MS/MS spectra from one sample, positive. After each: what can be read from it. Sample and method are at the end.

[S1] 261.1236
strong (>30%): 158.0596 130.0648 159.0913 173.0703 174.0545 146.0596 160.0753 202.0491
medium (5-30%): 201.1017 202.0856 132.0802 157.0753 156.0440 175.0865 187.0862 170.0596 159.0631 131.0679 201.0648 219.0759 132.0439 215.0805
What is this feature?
C14H17N2O3+; most likely C14H16N2O3 as [M+H]+. No structure assigned. Retention time: 0.6 min.
Possible structures for C14H16N2O3 [M+H]+ (probability): N-acetyl-N-[2-(5-hydroxy-1H-indol-3-yl)ethyl]acetamide, CC(=O)N(CCc1c[nH]c2ccc(O)cc12)C(C)=O (0.36) | CC(=O)CC(=O)NCCc1c[nH]c2ccc(O)cc12 (in silico) (0.04) | other (0.60)
Peaks: 130.0648: C9H8N+ | 132.0439: C8H6NO+ | 132.0802: C9H10N+ | 146.0596: C9H8NO+ | 156.0440: C10H6NO+ | 157.0753: C10H9N2+ | 158.0596: C10H8NO+ | 159.0913: C10H11N2+ | 160.0753: C10H10NO+ | 170.0596: C11H8NO+ | 173.0703: C10H9N2O+ | 174.0545: C10H8NO2+ | 175.0865: C10H11N2O+ | 187.0862: C11H11N2O+ | 201.0648: C11H9N2O2+ | 201.1017: C12H13N2O+ | 202.0491: C11H8NO3+ | 202.0856: C12H12NO2+ | 215.0805: C12H11N2O2+ | 219.0759: C11H11N2O3+

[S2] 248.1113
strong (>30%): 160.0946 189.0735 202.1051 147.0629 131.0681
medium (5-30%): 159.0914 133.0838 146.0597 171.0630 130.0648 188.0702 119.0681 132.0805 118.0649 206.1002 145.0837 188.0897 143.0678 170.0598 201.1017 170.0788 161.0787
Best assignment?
The ion is C13H15N2O3+. What was isolated is the M+1 isotope of that ion. Retention time: 0.6 min.

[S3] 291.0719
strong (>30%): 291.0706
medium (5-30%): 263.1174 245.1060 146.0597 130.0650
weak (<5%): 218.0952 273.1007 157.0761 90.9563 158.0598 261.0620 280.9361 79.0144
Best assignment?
Small ions: 130.0650 C9H8N+. Often a marker: 130.0650 (indole methylene); isomers are possible. Retention time: 0.7 min.

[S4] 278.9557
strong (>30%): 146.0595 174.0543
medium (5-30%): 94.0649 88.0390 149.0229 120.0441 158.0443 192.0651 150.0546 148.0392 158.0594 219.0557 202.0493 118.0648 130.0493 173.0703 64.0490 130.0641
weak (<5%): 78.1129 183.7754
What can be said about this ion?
Unassigned. Retention time: 0.7 min.

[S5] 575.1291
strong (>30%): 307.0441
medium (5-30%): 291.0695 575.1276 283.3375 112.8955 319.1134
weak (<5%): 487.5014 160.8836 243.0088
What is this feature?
Ion formula probably C29H28BrN4O4+. Retention time: 0.7 min.
Possible structures for C29H27BrN4O4 [M+H]+ (probability): Cc1ccc(COc2c(C=Nn3c(C4CCCCC4)nc4ccc(Br)cc4c3=O)cccc2[N+](=O)[O-])cc1 (0.17) | Cc1ccc(COc2ccc(C=Nn3c(C4CCCCC4)nc4ccc(Br)cc4c3=O)cc2[N+](=O)[O-])cc1 (0.06) | Cc1ccc(COc2ccc([N+](=O)[O-])cc2C=Nn2c(C3CCCCC3)nc3ccc(Br)cc3c2=O)cc1 (0.05) | Cc1cccc(COc2ccc([N+](=O)[O-])cc2C=Nn2c(C3CCCCC3)nc3ccc(Br)cc3c2=O)c1 (0.04) | other (0.68)
Peaks: 243.0088: C4H12BrN4O3+ | 307.0441: C14H16BrN2O+ | 575.1276: C29H28BrN4O4+ precursor

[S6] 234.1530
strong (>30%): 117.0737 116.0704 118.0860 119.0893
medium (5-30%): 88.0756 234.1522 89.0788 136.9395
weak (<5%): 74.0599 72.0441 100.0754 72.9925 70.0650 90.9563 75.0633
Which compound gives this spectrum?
Small ions: 118.0860 C5H12NO2+, 116.0704 C5H10NO2+, 88.0756 C4H10NO+. Retention time: 0.7 min.

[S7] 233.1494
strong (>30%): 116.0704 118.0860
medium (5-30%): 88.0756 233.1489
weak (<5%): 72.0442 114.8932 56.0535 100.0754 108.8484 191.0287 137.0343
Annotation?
C10H21N2O4+; most likely C10H20N2O4 as [M+H]+. No structure assigned. Retention time: 0.9 min.
Possible structures for C10H20N2O4 [M+H]+ (probability): 2-[bis(2-hydroxyethyl)amino]-1-morpholin-4-ylethanone, O=C(CN(CCO)CCO)N1CCOCC1 (0.18) | OCCN1CCOC1C1OCCN1CCO (0.05) | other (0.77)
Peaks: 72.0442: C3H6NO+ | 88.0756: C4H10NO+ | 116.0704: C5H10NO2+ | 118.0860: C5H12NO2+ | 233.1489: C10H21N2O4+ precursor

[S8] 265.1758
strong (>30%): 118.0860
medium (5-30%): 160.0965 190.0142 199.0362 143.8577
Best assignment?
C11H25N2O5+; most likely C11H24N2O5 as [M+H]+. No structure assigned. Class: Carboxylic acids and derivatives. Retention time: 1.6 min.
Peaks: 118.0860: C5H12NO2+ | 160.0965: C7H14NO3+

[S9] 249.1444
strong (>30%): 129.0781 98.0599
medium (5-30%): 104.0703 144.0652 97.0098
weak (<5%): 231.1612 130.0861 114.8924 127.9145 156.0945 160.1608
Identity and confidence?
Candidate ion formulas, none certain: C10H21N2O5+ 0.76. Assuming C10H21N2O5+: fragments: 144.0652 C6H10NO3+, 130.0861 C6H12NO2+, 104.0703 C4H10NO2+, 98.0599 C5H8NO+. Retention time: 1.6 min.

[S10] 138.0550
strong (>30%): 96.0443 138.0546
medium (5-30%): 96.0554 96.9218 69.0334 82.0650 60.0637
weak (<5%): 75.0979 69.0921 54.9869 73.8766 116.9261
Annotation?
The ion is C7H8NO2+. A better scan would help confirm this. Retention time: 1.8 min.
Peaks: 69.0334: C4H5O+ | 82.0650: C5H8N+ | 96.0443: C5H6NO+ | 138.0546: C7H8NO2+ precursor

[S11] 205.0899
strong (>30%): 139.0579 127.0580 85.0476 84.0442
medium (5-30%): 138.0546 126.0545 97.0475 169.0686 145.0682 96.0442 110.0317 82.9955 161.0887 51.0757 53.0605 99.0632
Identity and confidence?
The ion is C8H14NO5+. What was isolated is the M+1 isotope of that ion. Retention time: 2.1 min.

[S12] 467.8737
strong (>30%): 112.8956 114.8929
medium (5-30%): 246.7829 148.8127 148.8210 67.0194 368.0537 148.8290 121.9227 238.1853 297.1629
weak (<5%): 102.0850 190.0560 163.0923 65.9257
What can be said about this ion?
Reads as inorganic or metal-containing ion. Retention time: 2.2 min.

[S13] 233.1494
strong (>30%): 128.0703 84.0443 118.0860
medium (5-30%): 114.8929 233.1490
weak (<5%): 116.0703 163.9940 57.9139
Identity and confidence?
Ion formula probably C10H21N2O4+. Retention time: 2.3 min.
Peaks: 84.0443: C4H6NO+ | 116.0703: C5H10NO2+ | 118.0860: C5H12NO2+ | 128.0703: C6H10NO2+ | 233.1490: C10H21N2O4+ precursor

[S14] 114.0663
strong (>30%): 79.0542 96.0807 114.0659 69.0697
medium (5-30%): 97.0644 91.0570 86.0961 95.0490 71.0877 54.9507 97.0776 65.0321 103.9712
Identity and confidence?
Ion formula probably C4H8N3O+. Retention time: 2.6 min.

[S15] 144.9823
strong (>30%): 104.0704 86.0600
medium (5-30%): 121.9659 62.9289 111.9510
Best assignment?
Unknown. Retention time: 4.7 min.

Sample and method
Acquired on: Thermo Fusion
Sample: run type: standard; material: metabolite standards; method: positive ion mode
Title: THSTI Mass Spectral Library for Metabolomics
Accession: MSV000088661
